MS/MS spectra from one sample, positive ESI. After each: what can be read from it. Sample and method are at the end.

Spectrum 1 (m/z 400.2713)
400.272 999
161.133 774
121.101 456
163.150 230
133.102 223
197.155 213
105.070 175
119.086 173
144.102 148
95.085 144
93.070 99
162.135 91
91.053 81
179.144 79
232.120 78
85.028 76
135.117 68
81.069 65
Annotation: A weak lead: CAR 14:2;O2, C21H37NO6, [M+H]+. (p = 0.57). Elutes at 234 s.
Peaks:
- m/z 81.069 C6H9+
- m/z 85.028 C4H5O2+
- m/z 91.053 C7H7+
- m/z 93.070 C7H9+
- m/z 95.085 C7H11+
- m/z 105.070 C8H9+
- m/z 119.086 C9H11+
- m/z 121.101 C9H13+
- m/z 133.102 C10H13+
- m/z 135.117 C10H15+
- m/z 144.102 C7H14NO2+
- m/z 161.133 C12H17+
- m/z 163.150 C12H19+
- m/z 179.144 C12H19O+
- m/z 197.155 C12H21O2+
- m/z 232.120 C10H18NO5+
- m/z 400.272 C21H38NO6+ (precursor)

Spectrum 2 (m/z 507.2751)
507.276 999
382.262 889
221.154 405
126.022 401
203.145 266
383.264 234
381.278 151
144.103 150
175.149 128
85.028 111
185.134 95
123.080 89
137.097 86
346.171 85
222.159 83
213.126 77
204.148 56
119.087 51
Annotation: Best ion formula, uncertain: C23H43N2O8S+. (p = 0.51). Elutes at 236 s.
Peaks:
- m/z 85.028 C4H5O2+
- m/z 119.087 C9H11+
- m/z 123.080 C8H11O+
- m/z 126.022 C2H8NO3S+
- m/z 137.097 C9H13O+
- m/z 144.103 C7H14NO2+
- m/z 175.149 C13H19+
- m/z 221.154 C14H21O2+
- m/z 346.171 C16H28NO5S+
- m/z 507.276 C23H43N2O8S+ (precursor)

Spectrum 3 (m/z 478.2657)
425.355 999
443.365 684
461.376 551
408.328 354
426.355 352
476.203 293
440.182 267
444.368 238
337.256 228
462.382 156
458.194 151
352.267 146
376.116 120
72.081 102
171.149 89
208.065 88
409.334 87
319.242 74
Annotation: Best ion formula, uncertain: C26H40NO5S+. This scan alone may not settle the call. Much of the strong signal is not assigned to this ion. Elutes at 237 s.

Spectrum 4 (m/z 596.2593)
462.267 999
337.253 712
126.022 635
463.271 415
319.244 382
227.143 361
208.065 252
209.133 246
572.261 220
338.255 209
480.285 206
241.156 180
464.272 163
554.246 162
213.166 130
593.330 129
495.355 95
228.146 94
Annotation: [M+H]+ of C26H45NO10S2; a weak lead is 3-Sulfocholyltaurine, CC(CCC(=O)NCCS(=O)(=O)O)C1CCC2C3C(O)CC4CC(OS(=O)(=O)O)CCC4(C)C3CC(O)C12C or something close to it. Likely class: Steroids and steroid derivatives. (p = 0.52). Elutes at 239 s.
Peaks:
- m/z 126.022 C2H8NO3S+
- m/z 208.065 C7H14NO4S+
- m/z 209.133 C16H17+
- m/z 227.143 C16H19O+
- m/z 554.246 C24H44NO9S2+ loss of C2H2O
Possible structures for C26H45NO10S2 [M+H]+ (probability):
- 3-Sulfocholyltaurine, CC(CCC(=O)NCCS(=O)(=O)O)C1CCC2C3C(O)CC4CC(OS(=O)(=O)O)CCC4(C)C3CC(O)C12C 40%
- CC(CCC(=O)NCCS(=O)(=O)O)C1CCC2C3C(OS(=O)(=O)O)CC4CC(O)CCC4(C)C3CC(O)C12C 13%
- CC(CCC(=O)NCCS(=O)(=O)O)C1CCC2C3C(OS(=O)(=O)O)C(O)C4CC(O)CCC4(C)C3CCC12C 6%
- other 41%

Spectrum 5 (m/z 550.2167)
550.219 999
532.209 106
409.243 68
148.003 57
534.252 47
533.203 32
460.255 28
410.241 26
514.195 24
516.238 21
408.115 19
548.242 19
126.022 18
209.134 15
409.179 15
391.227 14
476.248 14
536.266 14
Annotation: Precursor loses H2O to 532.209, 2 H2O to 514.195. Candidate ion formulas, none certain: C24H37N3NaO8S+ (75% of fragment height). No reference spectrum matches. Elutes at 242 s.

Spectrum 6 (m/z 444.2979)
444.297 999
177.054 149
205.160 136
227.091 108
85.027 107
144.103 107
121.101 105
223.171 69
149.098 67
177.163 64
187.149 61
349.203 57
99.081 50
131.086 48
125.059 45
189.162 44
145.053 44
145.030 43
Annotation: Best ion formula, uncertain: C23H42NO7+. This scan alone may not settle the call. (p = 0.74). Elutes at 242 s.
Peaks:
- m/z 85.027 C4H5O2+
- m/z 99.081 C6H11O+
- m/z 121.101 C9H13+
- m/z 125.059 C7H9O2+
- m/z 131.086 C10H11+
- m/z 144.103 C7H14NO2+
- m/z 145.030 C9H5O2+
- m/z 149.098 C10H13O+
- m/z 177.054 C10H9O3+
- m/z 177.163 C13H21+
- m/z 187.149 C14H19+
- m/z 189.162 C14H21+
- m/z 205.160 C14H21O+
- m/z 223.171 C14H23O2+
- m/z 227.091 C11H15O5+
- m/z 349.203 C20H29O5+ loss of C3H13NO2
- m/z 444.297 C23H42NO7+ (precursor)

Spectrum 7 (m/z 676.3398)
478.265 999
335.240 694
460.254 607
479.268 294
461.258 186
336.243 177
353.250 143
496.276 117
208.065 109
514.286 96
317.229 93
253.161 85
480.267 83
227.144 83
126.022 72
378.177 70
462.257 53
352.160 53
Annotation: C32H54NO12S+; most likely C32H53NO12S as [M+H]+. No structure assigned. (p = 0.83). Elutes at 246 s.
Peaks:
- m/z 126.022 C2H8NO3S+
- m/z 208.065 C7H14NO4S+
- m/z 480.267 C22H42NO8S+

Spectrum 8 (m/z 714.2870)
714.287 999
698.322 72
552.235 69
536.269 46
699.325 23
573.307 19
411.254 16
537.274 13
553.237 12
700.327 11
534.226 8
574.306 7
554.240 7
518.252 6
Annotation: Precursor loses C6H10O5 to 552.235, C6H12O6 to 534.226. Formula: undetermined. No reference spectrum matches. Elutes at 247 s.

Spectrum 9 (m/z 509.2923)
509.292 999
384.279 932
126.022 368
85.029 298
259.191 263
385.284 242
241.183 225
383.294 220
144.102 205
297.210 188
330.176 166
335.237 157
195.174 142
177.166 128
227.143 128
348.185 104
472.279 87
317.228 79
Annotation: C23H45N2O8S+; most likely C23H44N2O8S as [M+H]+. No structure assigned. (p = 0.90). Elutes at 247 s.
Peaks:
- m/z 85.029 C4H5O2+
- m/z 126.022 C2H8NO3S+
- m/z 144.102 C7H14NO2+
- m/z 177.166 C13H21+
- m/z 195.174 C13H23O+
- m/z 227.143 C16H19O+
- m/z 259.191 C14H27O4+
- m/z 330.176 C16H28NO4S+
- m/z 335.237 C16H35N2O3S+
- m/z 348.185 C16H30NO5S+
- m/z 383.294 C21H39N2O4+
- m/z 509.292 C23H45N2O8S+ (precursor)
Possible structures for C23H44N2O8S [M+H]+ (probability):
- C[N+](C)(C)CC(CC(=O)[O-])OC(=O)CCCCCCCCCCCCC(=O)NCCS(=O)(=O)O (in silico) 21%
- other 79%

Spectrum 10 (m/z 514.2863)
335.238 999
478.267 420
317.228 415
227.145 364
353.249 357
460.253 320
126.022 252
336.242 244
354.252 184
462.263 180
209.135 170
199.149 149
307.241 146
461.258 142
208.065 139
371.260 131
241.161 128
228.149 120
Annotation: Tentatively 7-oxo-taurodeoxycholate, CC(CCC(=O)NCCS(=O)(=O)O)C1CCC2C3C(=O)CC4CC(O)CCC4(C)C3CC(O)C12C (C26H43NO7S, [M+H]+). Likely class: Steroids and steroid derivatives. (p = 0.69). Elutes at 249 s.
Peaks:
- m/z 126.022 C2H8NO3S+
- m/z 199.149 C15H19+
- m/z 208.065 C7H14NO4S+
- m/z 209.135 C13H21S+
- m/z 307.241 C23H31+
- m/z 354.252 C16H36NO7+
- m/z 460.253 C26H38NO4S+ loss of 3 H2O
- m/z 478.267 C26H40NO5S+ loss of 2 H2O
Possible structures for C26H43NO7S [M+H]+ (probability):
- 7-oxo-taurodeoxycholate, CC(CCC(=O)NCCS(=O)(=O)O)C1CCC2C3C(=O)CC4CC(O)CCC4(C)C3CC(O)C12C 69%
- other 31%

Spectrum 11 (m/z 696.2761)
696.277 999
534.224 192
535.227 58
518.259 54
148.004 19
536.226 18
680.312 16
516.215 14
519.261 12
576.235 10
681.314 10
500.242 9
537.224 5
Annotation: Precursor loses C6H10O5 to 534.224. Candidate ion formulas, none certain: C29H46NO18+ (88% of fragment height). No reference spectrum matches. Elutes at 254 s.

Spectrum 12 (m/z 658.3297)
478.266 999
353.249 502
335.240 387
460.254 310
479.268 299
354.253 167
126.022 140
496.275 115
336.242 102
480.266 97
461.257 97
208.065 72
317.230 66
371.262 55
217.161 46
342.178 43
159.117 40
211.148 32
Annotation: C32H52NO11S+; most likely C32H51NO11S as [M+H]+. No structure assigned. Likely class: Steroids and steroid derivatives. (p = 0.88). Elutes at 255 s.
Peaks:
- m/z 126.022 C2H8NO3S+
- m/z 159.117 C12H15+
- m/z 208.065 C7H14NO4S+
- m/z 480.266 C22H42NO8S+
Possible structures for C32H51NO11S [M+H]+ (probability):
- CC(CCC(=O)NCCS(=O)(=O)O)C1CCC2C3C(OC4OC(CO)C(O)C(O)C4O)CC4=CC(=O)CCC4(C)C3CCC12C (in silico) 15%
- other 85%

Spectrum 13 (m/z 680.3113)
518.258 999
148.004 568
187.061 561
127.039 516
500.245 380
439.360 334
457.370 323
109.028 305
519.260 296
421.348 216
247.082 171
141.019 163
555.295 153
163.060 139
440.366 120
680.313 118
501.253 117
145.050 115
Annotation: C32H51NNaO11S+; most likely C32H51NO11S as [M+Na]+. No structure assigned. Another ion of the same compound would help confirm this. (p = 0.81). Elutes at 255 s.
Peaks:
- m/z 109.028 C6H5O2+
- m/z 127.039 C6H7O3+
- m/z 141.019 C6H5O4+
- m/z 145.050 C6H9O4+
- m/z 163.060 C6H11O5+
- m/z 187.061 C8H11O5+
- m/z 247.082 C10H15O7+
- m/z 500.245 C26H39NNaO5S+
- m/z 680.313 C32H51NNaO11S+ (precursor)

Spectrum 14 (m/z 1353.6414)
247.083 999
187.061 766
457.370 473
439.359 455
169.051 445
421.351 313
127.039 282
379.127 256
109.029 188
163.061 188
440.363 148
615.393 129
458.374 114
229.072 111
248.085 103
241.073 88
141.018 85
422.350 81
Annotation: Best ion formula, uncertain: C63H101O31+. (p = 0.89). Elutes at 257 s.
Peaks:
- m/z 109.029 C6H5O2+
- m/z 127.039 C6H7O3+
- m/z 141.018 C6H5O4+
- m/z 163.061 C6H11O5+
- m/z 169.051 C8H9O4+
- m/z 187.061 C8H11O5+
- m/z 229.072 C10H13O6+
- m/z 241.073 C11H13O6+
- m/z 247.083 C10H15O7+
- m/z 379.127 C15H23O11+
- m/z 439.359 C30H47O2+
- m/z 457.370 C30H49O3+

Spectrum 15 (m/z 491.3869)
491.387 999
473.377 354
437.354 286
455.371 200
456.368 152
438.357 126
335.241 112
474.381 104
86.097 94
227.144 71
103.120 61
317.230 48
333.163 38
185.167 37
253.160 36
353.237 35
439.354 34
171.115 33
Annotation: Best ion formula, uncertain: C29H51N2O4+. (p = 0.56). Elutes at 259 s.
Peaks:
- m/z 86.097 C5H12N+
- m/z 171.115 C13H15+
- m/z 227.144 C16H19O+
- m/z 253.160 C18H21O+
- m/z 437.354 C29H45N2O+ loss of 3 H2O
- m/z 439.354 C25H47N2O4+ loss of C4H4
- m/z 473.377 C29H49N2O3+ loss of H2O
- m/z 491.387 C29H51N2O4+ (precursor)

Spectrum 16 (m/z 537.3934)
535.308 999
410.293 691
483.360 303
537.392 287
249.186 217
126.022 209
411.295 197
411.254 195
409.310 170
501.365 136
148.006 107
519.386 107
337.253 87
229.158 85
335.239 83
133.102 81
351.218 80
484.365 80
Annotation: C30H53N2O6+; most likely C30H52N2O6 as [M+H]+. No structure assigned. This scan alone may not settle the call. (p = 0.85). Elutes at 263 s.
Peaks:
- m/z 133.102 C10H13+
- m/z 229.158 C16H21O+
- m/z 249.186 C16H25O2+
- m/z 335.239 C17H35O6+
- m/z 351.218 C20H31O5+
- m/z 410.293 C23H40NO5+
- m/z 411.254 C21H35N2O6+
- m/z 483.360 C30H47N2O3+ loss of 3 H2O
- m/z 501.365 C30H49N2O4+ loss of 2 H2O
- m/z 537.392 C30H53N2O6+ (precursor)
Possible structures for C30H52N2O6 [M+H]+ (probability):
- Lys-CA, CC(CCC(=O)NC(CCCCN)C(=O)O)C1CCC2C3C(O)CC4CC(O)CCC4(C)C3CC(O)C12C 24%
- other 76%

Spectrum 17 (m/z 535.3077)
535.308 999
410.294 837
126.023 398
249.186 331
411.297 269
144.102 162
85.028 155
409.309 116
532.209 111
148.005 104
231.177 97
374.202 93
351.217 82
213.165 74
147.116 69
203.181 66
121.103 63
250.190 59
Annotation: Best ion formula, uncertain: C25H47N2O8S+. (p = 0.64). Elutes at 265 s.
Peaks:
- m/z 85.028 C4H5O2+
- m/z 126.023 C2H8NO3S+
- m/z 144.102 C7H14NO2+
- m/z 147.116 C11H15+
- m/z 148.005 C4H6NO3S+
- m/z 249.186 C16H25O2+
- m/z 374.202 C18H32NO5S+
- m/z 535.308 C25H47N2O8S+ (precursor)
Possible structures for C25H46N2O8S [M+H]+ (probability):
- C[N+](C)(C)CC(CC(=O)[O-])OC(=O)CCCCCCCC=CCCCCCC(=O)NCCS(=O)(=O)O (in silico) 22%
- other 78%

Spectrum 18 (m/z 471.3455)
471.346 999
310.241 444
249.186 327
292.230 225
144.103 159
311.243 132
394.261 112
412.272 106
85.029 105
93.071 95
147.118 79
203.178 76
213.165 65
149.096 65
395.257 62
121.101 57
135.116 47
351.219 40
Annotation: Best ion formula, uncertain: C25H47N2O6+. (p = 0.65). Elutes at 266 s.
Peaks:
- m/z 85.029 C4H5O2+
- m/z 93.071 C7H9+
- m/z 121.101 C9H13+
- m/z 135.116 C10H15+
- m/z 144.103 C7H14NO2+
- m/z 147.118 C11H15+
- m/z 149.096 C10H13O+
- m/z 213.165 C16H21+
- m/z 249.186 C16H25O2+
- m/z 292.230 C18H30NO2+
- m/z 310.241 C18H32NO3+
- m/z 394.261 C22H36NO5+ loss of C3H11NO
- m/z 412.272 C22H38NO6+ loss of C3H9N
- m/z 471.346 C25H47N2O6+ (precursor)

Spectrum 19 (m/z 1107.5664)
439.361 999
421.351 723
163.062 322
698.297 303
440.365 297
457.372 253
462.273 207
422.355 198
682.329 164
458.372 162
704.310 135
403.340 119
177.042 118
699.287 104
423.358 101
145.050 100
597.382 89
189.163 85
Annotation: [M+H]+ of C53H86O24; a weak lead is Soyasaponin A2, CC1(C)CC2C3=CCC4C5(C)CCC(OC6OC(C(=O)O)C(O)C(O)C6OC6OC(CO)C(O)C(O)C6O)C(C)(CO)C5CCC4(C)C3(C)CCC2(C)C(OC2OCC(O)C(OC3OC(CO)C(O)C(O)C3O)C2O)C1O or something close to it. (p = 0.54). Elutes at 270 s.
Peaks:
- m/z 145.050 C6H9O4+
- m/z 163.062 C6H11O5+
- m/z 189.163 C14H21+
- m/z 423.358 C30H47O+
- m/z 439.361 C30H47O2+
- m/z 457.372 C30H49O3+
Possible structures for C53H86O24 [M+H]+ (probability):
- Soyasaponin A2, CC1(C)CC2C3=CCC4C5(C)CCC(OC6OC(C(=O)O)C(O)C(O)C6OC6OC(CO)C(O)C(O)C6O)C(C)(CO)C5CCC4(C)C3(C)CCC2(C)C(OC2OCC(O)C(OC3OC(CO)C(O)C(O)C3O)C2O)C1O 54%
- CC1(C)CC2C3=CCC4C5(C)CCC(OC6OC(C(=O)O)C(O)C(O)C6OC6OC(CO)C(O)C(O)C6O)C(C)(CO)C5CCC4(C)C3(C)CCC2(C)C(OC2OCC(O)C(O)C2OC2OC(CO)C(O)C(O)C2O)C1O 15%
- CC1(C)CC2C3=CCC4C5(C)CCC(OC6OC(C(=O)O)C(O)C(O)C6OC6OC(CO)C(O)C(O)C6OC6OC(CO)C(O)C(O)C6O)C(C)(CO)C5CCC4(C)C3(C)CCC2(C)C(OC2OCC(O)C(O)C2O)C1O 10%
- other 21%

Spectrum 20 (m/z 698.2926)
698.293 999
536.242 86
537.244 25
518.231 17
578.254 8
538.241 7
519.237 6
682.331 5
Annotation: Precursor loses C6H10O5 to 536.242, C6H12O6 to 518.231. Formula: undetermined. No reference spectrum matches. Elutes at 271 s.

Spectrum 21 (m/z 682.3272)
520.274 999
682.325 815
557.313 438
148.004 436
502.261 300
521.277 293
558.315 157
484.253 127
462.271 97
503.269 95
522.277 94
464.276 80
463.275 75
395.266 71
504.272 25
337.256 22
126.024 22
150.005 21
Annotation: C32H53NNaO11S+; most likely C32H53NO11S as [M+Na]+. No structure assigned. (p = 0.89). Elutes at 271 s.
Peaks:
- m/z 502.261 C26H41NNaO5S+
- m/z 682.325 C32H53NNaO11S+ (precursor)
Possible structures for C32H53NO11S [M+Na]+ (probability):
- CC(CCC(=O)NCCS(=O)(=O)O)C1CCC2C3C(=O)CC4CC(OC5OC(CO)C(O)C(O)C5O)CCC4(C)C3CCC12C (in silico) 14%
- CC(CCC(=O)NCCS(=O)(=O)O)C1CCC2C3C(OC4OC(CO)C(O)C(O)C4O)CC4CC(=O)CCC4(C)C3CCC12C (in silico) 4%
- other 82%

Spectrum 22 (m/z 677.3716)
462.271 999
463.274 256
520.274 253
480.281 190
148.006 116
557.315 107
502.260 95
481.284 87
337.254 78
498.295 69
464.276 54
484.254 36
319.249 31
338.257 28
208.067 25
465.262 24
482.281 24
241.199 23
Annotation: C32H57N2O11S+; most likely C32H53NO11S as [M+NH4]+. No structure assigned. Another ion of the same compound would help confirm this. (p = 0.83). Elutes at 272 s.
Peaks:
- m/z 148.006 C4H6NO3S+
- m/z 462.271 C22H40NO9+

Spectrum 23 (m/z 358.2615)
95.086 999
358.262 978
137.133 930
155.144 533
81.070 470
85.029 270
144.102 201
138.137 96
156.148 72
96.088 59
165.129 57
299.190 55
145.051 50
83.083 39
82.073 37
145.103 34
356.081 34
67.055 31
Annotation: C19H36NO5+; most likely C19H35NO5 as [M+H]+. No structure assigned. (p = 0.78). Elutes at 273 s.
Peaks:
- m/z 81.070 C6H9+
- m/z 85.029 C4H5O2+
- m/z 95.086 C7H11+
- m/z 137.133 C10H17+
- m/z 144.102 C7H14NO2+
- m/z 145.051 C6H9O4+
- m/z 155.144 C10H19O+
- m/z 165.129 C11H17O+
- m/z 358.262 C19H36NO5+ (precursor)

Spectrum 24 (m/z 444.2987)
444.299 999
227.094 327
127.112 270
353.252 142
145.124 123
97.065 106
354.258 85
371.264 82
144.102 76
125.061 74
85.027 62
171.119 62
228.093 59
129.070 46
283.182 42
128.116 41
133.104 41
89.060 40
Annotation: Best ion formula, uncertain: C23H42NO7+. (p = 0.77). Elutes at 278 s.
Peaks:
- m/z 85.027 C4H5O2+
- m/z 89.060 C4H9O2+
- m/z 97.065 C6H9O+
- m/z 125.061 C7H9O2+
- m/z 127.112 C8H15O+
- m/z 129.070 C10H9+
- m/z 144.102 C7H14NO2+
- m/z 145.124 C8H17O2+
- m/z 171.119 C13H15+
- m/z 353.252 C17H37O7+ loss of C6H5N
- m/z 444.299 C23H42NO7+ (precursor)

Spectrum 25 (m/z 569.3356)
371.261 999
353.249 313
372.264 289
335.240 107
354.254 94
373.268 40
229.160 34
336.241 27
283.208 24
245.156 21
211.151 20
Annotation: C30H49O10+; most likely C30H48O10 as [M+H]+. No structure assigned. Likely class: Steroids and steroid derivatives. (p = 0.88). Elutes at 279 s.
Peaks:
- m/z 335.240 C17H35O6+
- m/z 371.261 C24H35O3+

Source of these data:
Organism: Acinonyx jubatus
Mass spectrometer: maXis
Study design: Fecal metabolomics of captive cheetahs, some with cheetah liver necrosis syndrome, during a diet change, plus diet and environmental samples.
Sample: treatment: Special Beef diet; material: feces; health: healthy
Project: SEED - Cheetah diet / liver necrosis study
Tags: cheetah, liver, diet, food, fecal
